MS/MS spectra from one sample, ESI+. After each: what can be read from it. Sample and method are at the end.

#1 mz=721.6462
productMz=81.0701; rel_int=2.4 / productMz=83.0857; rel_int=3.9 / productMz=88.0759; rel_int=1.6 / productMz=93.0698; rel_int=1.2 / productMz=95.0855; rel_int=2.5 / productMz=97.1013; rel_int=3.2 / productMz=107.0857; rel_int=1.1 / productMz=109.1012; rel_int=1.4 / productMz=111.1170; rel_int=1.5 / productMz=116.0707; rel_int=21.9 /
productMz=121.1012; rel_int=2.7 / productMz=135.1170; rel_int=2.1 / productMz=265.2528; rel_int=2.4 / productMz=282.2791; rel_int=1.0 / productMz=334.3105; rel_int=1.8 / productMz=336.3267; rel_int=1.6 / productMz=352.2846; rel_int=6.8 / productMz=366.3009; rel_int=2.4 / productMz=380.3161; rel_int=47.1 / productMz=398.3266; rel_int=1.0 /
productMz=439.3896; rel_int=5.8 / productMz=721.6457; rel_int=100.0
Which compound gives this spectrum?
Tentative formulas, best first: C44H85N2O5+ (100% of fragment height). Assuming C44H85N2O5+: peaks explained: 439.3896 C26H51N2O3+, 380.3161 C23H42NO3+, 366.3009 C22H40NO3+, 352.2846 C21H38NO3+, 265.2528 C18H33O+, 135.1170 C10H15+, 121.1012 C9H13+, 116.0707 C5H10NO2+, 97.1013 C7H13+, 95.0855 C7H11+, 83.0857 C6H11+, 81.0701 C6H9+. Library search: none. Elutes at 645 s.

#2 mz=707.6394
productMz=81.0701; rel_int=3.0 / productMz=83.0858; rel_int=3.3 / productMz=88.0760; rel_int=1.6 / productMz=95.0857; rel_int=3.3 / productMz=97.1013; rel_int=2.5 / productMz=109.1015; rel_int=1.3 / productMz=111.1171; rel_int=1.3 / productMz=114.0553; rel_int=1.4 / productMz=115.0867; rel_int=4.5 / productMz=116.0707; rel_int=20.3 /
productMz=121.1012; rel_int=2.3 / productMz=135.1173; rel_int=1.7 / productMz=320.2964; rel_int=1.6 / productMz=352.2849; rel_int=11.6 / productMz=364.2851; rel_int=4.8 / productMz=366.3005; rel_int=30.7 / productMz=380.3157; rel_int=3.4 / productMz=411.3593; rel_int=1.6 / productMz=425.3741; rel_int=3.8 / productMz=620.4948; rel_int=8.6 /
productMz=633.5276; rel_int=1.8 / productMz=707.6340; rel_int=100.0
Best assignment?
By mass alone: 135.1173 C10H15+, 121.1012 C9H13+, 116.0707 C5H10NO2+, 115.0867 C5H11N2O+, 97.1013 C7H13+, 95.0857 C7H11+, 88.0760 C4H10NO+, 83.0858 C6H11+, 81.0701 C6H9+. No formula scored well. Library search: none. Elutes at 646 s.

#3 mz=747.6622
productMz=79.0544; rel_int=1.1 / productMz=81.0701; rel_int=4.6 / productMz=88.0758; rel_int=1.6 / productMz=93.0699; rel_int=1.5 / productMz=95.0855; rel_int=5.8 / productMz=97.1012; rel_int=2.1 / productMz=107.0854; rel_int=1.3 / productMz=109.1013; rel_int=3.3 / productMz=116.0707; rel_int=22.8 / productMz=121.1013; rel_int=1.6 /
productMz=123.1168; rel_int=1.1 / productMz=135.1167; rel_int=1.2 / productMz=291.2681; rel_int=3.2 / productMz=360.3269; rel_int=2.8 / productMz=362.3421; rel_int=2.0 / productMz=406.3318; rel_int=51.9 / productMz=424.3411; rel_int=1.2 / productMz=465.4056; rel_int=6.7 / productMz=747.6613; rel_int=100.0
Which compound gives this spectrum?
Tentative formulas, best first: C46H87N2O5+ (100% of fragment height). Assuming C46H87N2O5+: assigned ions: 465.4056 C28H53N2O3+, 406.3318 C25H44NO3+, 360.3269 C24H42NO+, 291.2681 C20H35O+, 116.0707 C5H10NO2+, 109.1013 C8H13+, 97.1012 C7H13+, 95.0855 C7H11+, 81.0701 C6H9+. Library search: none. Elutes at 646 s.

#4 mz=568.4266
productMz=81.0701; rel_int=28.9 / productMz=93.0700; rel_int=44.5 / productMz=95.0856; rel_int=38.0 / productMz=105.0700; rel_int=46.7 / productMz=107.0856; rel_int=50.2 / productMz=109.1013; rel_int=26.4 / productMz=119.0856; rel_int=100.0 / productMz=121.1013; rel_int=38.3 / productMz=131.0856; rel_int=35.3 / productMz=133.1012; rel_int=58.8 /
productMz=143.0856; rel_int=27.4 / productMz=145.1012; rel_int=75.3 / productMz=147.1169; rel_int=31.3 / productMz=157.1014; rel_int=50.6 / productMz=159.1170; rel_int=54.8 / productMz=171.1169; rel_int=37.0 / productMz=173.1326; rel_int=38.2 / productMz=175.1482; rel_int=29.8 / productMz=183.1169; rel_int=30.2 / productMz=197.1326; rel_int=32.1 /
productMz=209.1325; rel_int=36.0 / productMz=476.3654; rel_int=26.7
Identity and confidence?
By mass alone: 173.1326 C13H17+, 171.1169 C13H15+, 159.1170 C12H15+, 157.1014 C12H13+, 147.1169 C11H15+, 145.1012 C11H13+, 143.0856 C11H11+, 133.1012 C10H13+, 131.0856 C10H11+, 121.1013 C9H13+, 119.0856 C9H11+, 109.1013 C8H13+, 107.0856 C8H11+, 105.0700 C8H9+, 95.0856 C7H11+, 93.0700 C7H9+, 81.0701 C6H9+. Tentative formulas, best first: C38H54N3O+ (100% of fragment height). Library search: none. Elutes at 647 s.

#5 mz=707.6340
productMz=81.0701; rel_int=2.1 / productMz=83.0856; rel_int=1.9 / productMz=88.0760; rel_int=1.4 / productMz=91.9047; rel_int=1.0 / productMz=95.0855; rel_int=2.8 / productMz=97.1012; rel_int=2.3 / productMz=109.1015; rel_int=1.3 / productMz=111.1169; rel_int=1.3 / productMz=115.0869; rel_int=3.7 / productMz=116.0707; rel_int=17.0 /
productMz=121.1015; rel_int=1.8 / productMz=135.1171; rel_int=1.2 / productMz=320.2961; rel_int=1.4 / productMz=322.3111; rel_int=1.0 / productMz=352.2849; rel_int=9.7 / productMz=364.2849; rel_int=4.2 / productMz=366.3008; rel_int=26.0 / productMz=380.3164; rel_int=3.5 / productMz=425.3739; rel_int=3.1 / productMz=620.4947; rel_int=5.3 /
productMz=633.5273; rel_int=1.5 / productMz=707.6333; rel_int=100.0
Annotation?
By mass alone: 121.1015 C9H13+, 116.0707 C5H10NO2+, 115.0869 C5H11N2O+, 97.1012 C7H13+, 95.0855 C7H11+, 88.0760 C4H10NO+, 83.0856 C6H11+, 81.0701 C6H9+. No formula scored well. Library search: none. Elutes at 647 s.

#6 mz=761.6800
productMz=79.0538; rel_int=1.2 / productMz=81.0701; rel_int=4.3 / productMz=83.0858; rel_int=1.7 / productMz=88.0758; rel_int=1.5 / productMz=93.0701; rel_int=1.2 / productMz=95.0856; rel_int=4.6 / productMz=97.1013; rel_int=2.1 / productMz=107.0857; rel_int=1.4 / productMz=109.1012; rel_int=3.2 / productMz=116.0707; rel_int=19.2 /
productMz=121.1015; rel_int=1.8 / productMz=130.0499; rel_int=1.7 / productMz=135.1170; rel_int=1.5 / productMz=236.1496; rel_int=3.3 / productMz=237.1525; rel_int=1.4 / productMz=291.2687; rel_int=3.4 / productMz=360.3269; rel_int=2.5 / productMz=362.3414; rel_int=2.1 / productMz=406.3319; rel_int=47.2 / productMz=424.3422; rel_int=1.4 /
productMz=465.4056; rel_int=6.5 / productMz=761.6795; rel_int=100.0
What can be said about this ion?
By mass alone: 116.0707 C5H10NO2+, 109.1012 C8H13+, 95.0856 C7H11+, 81.0701 C6H9+. No formula scored well. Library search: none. Elutes at 647 s.

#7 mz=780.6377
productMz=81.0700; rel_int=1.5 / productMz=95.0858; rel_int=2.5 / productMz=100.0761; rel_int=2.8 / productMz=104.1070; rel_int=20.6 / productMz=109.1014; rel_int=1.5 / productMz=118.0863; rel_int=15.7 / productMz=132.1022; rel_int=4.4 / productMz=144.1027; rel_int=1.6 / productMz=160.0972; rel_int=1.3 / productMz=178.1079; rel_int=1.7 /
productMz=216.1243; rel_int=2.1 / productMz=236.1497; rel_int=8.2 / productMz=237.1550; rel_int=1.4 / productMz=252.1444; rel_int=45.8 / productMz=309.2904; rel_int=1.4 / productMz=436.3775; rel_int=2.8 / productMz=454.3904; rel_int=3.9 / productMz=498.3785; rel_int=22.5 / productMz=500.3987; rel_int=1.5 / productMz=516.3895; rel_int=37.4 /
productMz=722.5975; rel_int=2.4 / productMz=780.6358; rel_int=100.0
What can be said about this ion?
Ion formula probably C46H86NO8+. Confidence 0.62. Elutes at 648 s.
Fragment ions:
- 95.0858 C7H11+
- 100.0761 C5H10NO+
- 104.1070 C5H14NO+
- 118.0863 C5H12NO2+
- 132.1022 C6H14NO2+
- 236.1497 C10H22NO5+
- 252.1444 C10H22NO6+
- 436.3775 C27H50NO3+
- 454.3904 C27H52NO4+
- 498.3785 C28H52NO6+
- 516.3895 C28H54NO7+
- 780.6358 precursor

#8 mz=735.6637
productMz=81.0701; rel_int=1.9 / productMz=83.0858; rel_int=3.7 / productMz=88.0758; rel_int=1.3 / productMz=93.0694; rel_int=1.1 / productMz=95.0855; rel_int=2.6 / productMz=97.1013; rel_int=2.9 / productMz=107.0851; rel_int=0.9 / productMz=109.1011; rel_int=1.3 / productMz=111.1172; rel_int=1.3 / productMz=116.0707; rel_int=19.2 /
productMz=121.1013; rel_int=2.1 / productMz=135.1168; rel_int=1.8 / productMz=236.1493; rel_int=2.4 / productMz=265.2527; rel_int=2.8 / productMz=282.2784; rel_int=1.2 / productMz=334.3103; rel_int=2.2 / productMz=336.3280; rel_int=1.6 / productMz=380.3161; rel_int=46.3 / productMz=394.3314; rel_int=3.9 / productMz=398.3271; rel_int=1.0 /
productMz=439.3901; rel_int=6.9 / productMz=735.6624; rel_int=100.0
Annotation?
By mass alone: 116.0707 C5H10NO2+, 97.1013 C7H13+, 95.0855 C7H11+, 83.0858 C6H11+. Tentative formulas, best first: C45H87N2O5+ (97% of fragment height). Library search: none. Elutes at 648 s.

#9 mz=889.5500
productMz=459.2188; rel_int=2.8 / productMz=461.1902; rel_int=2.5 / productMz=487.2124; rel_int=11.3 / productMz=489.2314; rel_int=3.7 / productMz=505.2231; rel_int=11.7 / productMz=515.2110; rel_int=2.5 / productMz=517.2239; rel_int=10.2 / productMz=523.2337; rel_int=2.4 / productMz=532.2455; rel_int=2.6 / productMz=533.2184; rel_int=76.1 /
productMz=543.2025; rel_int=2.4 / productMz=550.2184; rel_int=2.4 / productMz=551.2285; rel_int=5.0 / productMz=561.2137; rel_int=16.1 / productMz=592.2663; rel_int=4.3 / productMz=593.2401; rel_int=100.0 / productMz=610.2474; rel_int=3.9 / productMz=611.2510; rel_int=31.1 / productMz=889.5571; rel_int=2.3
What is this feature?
Likely formula C54H72N4O7 ([M+H]+, ion C54H73N4O7+). Confidence 0.84. Elutes at 649 s.
Fragment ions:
- 533.2184 C32H29N4O4+
- 551.2285 C32H31N4O5+
- 561.2137 C33H29N4O5+
- 593.2401 C34H33N4O6+
- 611.2510 C34H35N4O7+
- 889.5571 precursor

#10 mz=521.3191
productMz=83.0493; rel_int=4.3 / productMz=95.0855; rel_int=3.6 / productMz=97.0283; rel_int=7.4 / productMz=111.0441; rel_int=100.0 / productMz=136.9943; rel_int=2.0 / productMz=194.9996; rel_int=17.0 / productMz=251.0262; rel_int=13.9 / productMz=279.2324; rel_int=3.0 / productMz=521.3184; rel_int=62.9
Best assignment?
By mass alone: 111.0441 C6H7O2+, 97.0283 C5H5O2+. Tentative formulas, best first: C23H45N4O9+ (89% of fragment height). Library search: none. Elutes at 650 s.

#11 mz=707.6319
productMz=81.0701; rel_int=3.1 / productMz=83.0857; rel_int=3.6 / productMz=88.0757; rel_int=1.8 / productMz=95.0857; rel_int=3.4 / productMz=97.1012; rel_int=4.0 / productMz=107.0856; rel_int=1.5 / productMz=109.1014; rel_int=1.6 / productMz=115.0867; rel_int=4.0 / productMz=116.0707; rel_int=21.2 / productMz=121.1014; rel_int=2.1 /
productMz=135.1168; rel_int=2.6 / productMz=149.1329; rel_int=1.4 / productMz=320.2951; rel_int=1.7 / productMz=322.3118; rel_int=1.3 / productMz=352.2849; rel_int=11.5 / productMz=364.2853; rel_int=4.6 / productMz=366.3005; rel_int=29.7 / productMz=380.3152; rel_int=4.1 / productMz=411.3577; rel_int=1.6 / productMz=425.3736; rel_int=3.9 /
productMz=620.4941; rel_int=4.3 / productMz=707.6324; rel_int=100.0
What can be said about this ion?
By mass alone: 135.1168 C10H15+, 121.1014 C9H13+, 116.0707 C5H10NO2+, 115.0867 C5H11N2O+, 109.1014 C8H13+, 107.0856 C8H11+, 97.1012 C7H13+, 95.0857 C7H11+, 88.0757 C4H10NO+, 83.0857 C6H11+, 81.0701 C6H9+. Tentative formulas, best first: C43H83N2O5+ (95% of fragment height). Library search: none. Elutes at 651 s.

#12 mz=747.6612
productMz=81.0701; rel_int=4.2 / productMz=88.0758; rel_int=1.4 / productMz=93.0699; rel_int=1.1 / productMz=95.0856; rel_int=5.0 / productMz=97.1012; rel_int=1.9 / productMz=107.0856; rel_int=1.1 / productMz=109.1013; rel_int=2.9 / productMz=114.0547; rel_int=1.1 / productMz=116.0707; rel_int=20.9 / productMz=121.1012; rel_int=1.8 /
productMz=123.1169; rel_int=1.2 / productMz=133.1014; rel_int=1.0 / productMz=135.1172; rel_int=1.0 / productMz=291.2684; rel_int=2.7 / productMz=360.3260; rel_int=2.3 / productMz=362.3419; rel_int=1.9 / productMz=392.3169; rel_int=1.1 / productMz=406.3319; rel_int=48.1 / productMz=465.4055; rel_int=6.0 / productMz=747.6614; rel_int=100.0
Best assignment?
Tentative formulas, best first: C46H87N2O5+ (100% of fragment height). Assuming C46H87N2O5+: assigned ions: 465.4055 C28H53N2O3+, 406.3319 C25H44NO3+, 360.3260 C24H42NO+, 291.2684 C20H35O+, 116.0707 C5H10NO2+, 109.1013 C8H13+, 95.0856 C7H11+, 81.0701 C6H9+. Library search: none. Elutes at 652 s.

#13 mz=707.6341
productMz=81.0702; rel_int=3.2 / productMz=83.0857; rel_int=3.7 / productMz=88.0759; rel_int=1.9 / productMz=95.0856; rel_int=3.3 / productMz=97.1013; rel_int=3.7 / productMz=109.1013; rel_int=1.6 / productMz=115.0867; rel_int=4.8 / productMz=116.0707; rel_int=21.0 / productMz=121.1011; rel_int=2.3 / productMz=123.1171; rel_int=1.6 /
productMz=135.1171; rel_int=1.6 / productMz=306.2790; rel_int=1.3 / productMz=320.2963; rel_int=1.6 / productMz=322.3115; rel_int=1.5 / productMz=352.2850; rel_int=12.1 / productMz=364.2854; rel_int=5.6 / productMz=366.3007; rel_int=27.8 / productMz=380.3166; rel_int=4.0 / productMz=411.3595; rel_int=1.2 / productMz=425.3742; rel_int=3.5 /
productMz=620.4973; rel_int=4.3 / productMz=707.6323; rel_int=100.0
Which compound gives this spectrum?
By mass alone: 135.1171 C10H15+, 123.1171 C9H15+, 121.1011 C9H13+, 116.0707 C5H10NO2+, 115.0867 C5H11N2O+, 109.1013 C8H13+, 97.1013 C7H13+, 95.0856 C7H11+, 88.0759 C4H10NO+, 83.0857 C6H11+, 81.0702 C6H9+. No formula scored well. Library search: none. Elutes at 652 s.

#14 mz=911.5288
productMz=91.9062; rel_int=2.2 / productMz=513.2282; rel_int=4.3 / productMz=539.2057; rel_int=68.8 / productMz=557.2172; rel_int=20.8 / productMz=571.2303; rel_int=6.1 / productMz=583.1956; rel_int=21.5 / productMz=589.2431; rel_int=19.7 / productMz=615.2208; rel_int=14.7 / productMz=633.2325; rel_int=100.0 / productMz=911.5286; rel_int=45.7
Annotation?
Likely formula C54H72N4O7 ([M+Na]+, ion C54H72N4NaO7+). Confidence 0.76. Elutes at 653 s.
Fragment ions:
- 571.2303 C33H32N4NaO4+
- 583.1956 C33H28N4NaO5+
- 615.2208 C34H32N4NaO6+
- 633.2325 C34H34N4NaO7+
- 911.5286 precursor

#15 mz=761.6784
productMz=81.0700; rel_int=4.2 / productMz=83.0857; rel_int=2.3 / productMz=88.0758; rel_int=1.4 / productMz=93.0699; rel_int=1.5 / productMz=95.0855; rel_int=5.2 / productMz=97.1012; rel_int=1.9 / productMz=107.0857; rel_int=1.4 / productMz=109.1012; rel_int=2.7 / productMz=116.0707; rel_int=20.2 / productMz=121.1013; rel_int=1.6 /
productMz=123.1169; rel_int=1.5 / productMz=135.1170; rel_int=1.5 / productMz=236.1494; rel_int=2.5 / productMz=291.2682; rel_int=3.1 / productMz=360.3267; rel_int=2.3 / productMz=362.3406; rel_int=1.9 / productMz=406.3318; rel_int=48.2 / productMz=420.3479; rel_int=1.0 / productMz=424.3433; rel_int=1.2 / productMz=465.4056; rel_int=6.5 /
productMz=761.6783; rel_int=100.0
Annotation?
By mass alone: 116.0707 C5H10NO2+, 109.1012 C8H13+, 95.0855 C7H11+, 81.0700 C6H9+. No formula scored well. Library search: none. Elutes at 653 s.

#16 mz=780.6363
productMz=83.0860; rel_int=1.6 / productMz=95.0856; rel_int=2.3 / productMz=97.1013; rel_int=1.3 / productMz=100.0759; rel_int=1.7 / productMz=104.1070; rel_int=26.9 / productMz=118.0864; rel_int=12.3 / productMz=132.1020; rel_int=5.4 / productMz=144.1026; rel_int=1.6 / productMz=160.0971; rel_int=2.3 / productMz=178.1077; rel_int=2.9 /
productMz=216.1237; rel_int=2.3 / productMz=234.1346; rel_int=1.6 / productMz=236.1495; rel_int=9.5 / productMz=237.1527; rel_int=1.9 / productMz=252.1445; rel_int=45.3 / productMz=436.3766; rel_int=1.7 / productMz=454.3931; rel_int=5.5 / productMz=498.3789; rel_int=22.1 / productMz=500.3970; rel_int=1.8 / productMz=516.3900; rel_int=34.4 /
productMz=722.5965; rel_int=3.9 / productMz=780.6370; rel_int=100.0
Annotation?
Ion formula probably C46H86NO8+. Confidence 0.62. Elutes at 653 s.
Fragment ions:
- 95.0856 C7H11+
- 104.1070 C5H14NO+
- 118.0864 C5H12NO2+
- 132.1020 C6H14NO2+
- 160.0971 C7H14NO3+
- 178.1077 C7H16NO4+
- 216.1237 C10H18NO4+
- 236.1495 C10H22NO5+
- 252.1445 C10H22NO6+
- 498.3789 C28H52NO6+
- 500.3970 C28H54NO6+
- 516.3900 C28H54NO7+
- 780.6370 precursor

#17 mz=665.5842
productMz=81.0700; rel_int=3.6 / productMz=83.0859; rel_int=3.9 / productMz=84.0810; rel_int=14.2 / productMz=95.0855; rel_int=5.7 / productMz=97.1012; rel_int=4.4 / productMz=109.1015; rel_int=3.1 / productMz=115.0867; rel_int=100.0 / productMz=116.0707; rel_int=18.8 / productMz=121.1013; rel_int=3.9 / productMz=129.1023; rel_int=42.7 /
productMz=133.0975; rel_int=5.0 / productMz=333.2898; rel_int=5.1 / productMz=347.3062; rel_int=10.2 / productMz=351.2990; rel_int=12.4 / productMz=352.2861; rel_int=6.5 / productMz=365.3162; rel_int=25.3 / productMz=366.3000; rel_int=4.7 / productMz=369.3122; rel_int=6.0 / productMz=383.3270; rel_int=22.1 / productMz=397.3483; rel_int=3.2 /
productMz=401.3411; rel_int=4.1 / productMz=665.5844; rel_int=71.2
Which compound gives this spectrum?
Likely formula C40H76N2O5 ([M+H]+, ion C40H77N2O5+). Confidence 0.97. Elutes at 654 s.
Fragment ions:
- 84.0810 C5H10N+
- 95.0855 C7H11+
- 97.1012 C7H13+
- 115.0867 C5H11N2O+
- 116.0707 C5H10NO2+
- 129.1023 C6H13N2O+
- 133.0975 C5H13N2O2+
- 333.2898 C21H37N2O+
- 347.3062 C22H39N2O+
- 352.2861 C21H38NO3+
- 365.3162 C22H41N2O2+
- 366.3000 C22H40NO3+
- 369.3122 C21H41N2O3+
- 383.3270 C22H43N2O3+
- 665.5844 precursor
Possible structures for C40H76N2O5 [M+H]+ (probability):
- 0.07 CCCCCCCCC=CCCCCCCCC(=O)OC(CCCCCCCC)CCCCCCCC(=O)NC(CCCN)C(=O)O
- 0.06 CCCCCCCCCCCCCC(CC(=O)NC(CCCN)C(=O)O)OC(=O)CCCCCCCCCC1CC1CCCCCC
- 0.06 CCCCCCCCC=CCCCCCCCC(=O)OC(CCCCCCCCCCCCCC)CC(=O)NC(CCCN)C(=O)O (in silico)
- 0.81 none of these

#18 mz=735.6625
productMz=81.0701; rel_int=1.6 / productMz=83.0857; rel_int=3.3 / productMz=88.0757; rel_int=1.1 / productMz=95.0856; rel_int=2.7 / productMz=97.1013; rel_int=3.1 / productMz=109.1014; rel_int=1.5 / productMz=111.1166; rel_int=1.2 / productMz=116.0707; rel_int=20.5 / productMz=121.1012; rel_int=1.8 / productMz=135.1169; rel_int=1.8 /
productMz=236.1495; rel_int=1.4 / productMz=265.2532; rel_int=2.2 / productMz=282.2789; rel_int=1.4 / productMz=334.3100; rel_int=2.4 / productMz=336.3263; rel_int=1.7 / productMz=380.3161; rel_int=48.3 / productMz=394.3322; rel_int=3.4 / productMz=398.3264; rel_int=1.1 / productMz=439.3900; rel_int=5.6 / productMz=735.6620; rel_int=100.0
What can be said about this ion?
By mass alone: 116.0707 C5H10NO2+, 97.1013 C7H13+, 95.0856 C7H11+, 83.0857 C6H11+. Tentative formulas, best first: C45H87N2O5+ (100% of fragment height). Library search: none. Elutes at 654 s.

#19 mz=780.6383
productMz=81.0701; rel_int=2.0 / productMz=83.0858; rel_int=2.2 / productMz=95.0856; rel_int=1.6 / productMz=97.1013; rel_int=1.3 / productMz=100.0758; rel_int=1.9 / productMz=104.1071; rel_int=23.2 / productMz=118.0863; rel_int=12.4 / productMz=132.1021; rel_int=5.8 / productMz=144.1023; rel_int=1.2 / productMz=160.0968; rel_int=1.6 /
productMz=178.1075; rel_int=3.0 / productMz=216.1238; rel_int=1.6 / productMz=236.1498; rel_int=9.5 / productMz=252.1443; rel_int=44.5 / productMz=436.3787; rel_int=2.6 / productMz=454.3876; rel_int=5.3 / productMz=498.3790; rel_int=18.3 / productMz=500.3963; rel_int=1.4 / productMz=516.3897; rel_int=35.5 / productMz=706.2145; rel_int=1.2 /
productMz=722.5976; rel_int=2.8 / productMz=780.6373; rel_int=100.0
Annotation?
By mass alone: 132.1021 C6H14NO2+, 118.0863 C5H12NO2+, 104.1071 C5H14NO+. Possible markers: 104.1071 (choline). No formula scored well. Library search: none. Elutes at 655 s.

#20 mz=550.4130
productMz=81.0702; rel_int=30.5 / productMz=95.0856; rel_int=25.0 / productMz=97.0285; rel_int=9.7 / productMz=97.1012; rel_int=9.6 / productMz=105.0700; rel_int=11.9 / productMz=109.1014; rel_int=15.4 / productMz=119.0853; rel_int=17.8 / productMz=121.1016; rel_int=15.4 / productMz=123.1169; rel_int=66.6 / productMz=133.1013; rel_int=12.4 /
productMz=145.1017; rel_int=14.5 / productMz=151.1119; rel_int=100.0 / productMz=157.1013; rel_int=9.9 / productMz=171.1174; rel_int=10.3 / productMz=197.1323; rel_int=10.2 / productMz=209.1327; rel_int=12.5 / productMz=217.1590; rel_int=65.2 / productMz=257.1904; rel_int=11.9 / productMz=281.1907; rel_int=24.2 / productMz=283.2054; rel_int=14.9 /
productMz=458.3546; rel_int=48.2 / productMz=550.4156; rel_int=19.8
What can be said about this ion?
Ion formula probably C40H53O+. What was isolated is the M+1 isotope of that ion. Confidence 0.54. Elutes at 655 s.

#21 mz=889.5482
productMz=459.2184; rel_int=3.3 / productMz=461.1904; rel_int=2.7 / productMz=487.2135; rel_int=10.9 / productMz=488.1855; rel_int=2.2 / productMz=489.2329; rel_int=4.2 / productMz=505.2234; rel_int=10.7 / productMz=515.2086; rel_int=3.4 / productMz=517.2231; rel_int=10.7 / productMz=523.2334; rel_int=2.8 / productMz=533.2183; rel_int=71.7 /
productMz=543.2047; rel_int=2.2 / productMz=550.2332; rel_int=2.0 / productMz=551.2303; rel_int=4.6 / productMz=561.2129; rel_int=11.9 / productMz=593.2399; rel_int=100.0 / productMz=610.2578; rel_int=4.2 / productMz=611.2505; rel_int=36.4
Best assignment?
Likely formula C54H72N4O7 ([M+H]+, ion C54H73N4O7+). Confidence 0.84. Elutes at 657 s.
Fragment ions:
- 489.2329 C36H29N2+
- 533.2183 C32H29N4O4+
- 551.2303 C32H31N4O5+
- 561.2129 C33H29N4O5+
- 593.2399 C34H33N4O6+
- 611.2505 C34H35N4O7+

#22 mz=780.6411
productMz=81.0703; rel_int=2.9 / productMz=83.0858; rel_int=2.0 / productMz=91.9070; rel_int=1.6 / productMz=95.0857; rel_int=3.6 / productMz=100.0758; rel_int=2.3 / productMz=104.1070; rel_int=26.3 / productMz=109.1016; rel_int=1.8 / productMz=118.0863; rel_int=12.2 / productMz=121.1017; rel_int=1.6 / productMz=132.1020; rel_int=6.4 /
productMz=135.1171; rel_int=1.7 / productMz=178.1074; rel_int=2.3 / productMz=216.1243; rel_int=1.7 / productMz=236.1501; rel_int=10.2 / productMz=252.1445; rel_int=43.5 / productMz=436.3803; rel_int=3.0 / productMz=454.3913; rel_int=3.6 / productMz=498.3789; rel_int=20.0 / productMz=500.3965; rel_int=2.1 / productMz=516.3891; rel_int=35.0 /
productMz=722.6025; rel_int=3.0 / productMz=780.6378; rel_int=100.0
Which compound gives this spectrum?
By mass alone: 132.1020 C6H14NO2+, 118.0863 C5H12NO2+, 104.1070 C5H14NO+, 100.0758 C5H10NO+, 95.0857 C7H11+, 81.0703 C6H9+. Possible markers: 104.1070 (choline). No formula scored well. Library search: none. Elutes at 657 s.

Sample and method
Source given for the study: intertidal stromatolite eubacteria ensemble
Mass spectrometer: Q Exactive
Preparation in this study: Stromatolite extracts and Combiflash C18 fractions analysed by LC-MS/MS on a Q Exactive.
Setting: intertidal pool
Flag: 7
Material: stromatolite
Dataset: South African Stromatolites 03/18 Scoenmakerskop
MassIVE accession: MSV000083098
